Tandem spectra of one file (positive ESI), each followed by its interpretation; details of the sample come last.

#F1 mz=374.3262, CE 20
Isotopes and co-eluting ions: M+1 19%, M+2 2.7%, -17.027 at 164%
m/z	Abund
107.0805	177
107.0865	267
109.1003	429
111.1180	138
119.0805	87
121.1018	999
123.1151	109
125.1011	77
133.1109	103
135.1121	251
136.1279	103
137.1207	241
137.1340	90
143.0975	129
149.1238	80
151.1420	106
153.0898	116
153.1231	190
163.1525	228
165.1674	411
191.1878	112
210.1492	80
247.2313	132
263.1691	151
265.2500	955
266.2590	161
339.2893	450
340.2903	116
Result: Ion formula probably C21H44NO4+. Eluted at 2.7 min.

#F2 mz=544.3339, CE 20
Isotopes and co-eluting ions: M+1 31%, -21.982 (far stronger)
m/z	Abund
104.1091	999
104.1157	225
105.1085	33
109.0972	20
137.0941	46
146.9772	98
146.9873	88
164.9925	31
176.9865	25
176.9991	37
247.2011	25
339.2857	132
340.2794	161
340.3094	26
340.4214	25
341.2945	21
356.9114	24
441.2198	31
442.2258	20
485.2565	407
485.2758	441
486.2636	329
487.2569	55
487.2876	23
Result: Composition C26H52NNaO7P+; not identified further. This ion alone may not settle the call. Some main peaks are unassigned, so the spectrum may be mixed. Eluted at 2.0 min.

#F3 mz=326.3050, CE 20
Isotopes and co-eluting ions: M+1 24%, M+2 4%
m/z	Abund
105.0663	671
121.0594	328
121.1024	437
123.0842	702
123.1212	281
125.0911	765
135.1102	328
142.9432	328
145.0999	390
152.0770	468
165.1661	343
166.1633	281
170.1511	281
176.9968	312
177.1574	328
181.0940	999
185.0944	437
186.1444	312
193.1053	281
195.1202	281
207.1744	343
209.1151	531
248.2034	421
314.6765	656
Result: Ion formula probably C20H40NO2+. Some main peaks are unassigned, so the spectrum may be mixed. Eluted at 2.5 min.

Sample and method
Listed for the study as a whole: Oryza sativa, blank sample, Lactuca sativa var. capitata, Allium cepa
MS platform: Waters Xevo G2 Q-Tof
Run details: organism: Fagopyrum esculentum; tissue: seed; cultivar: Shinsyu oosoba
Data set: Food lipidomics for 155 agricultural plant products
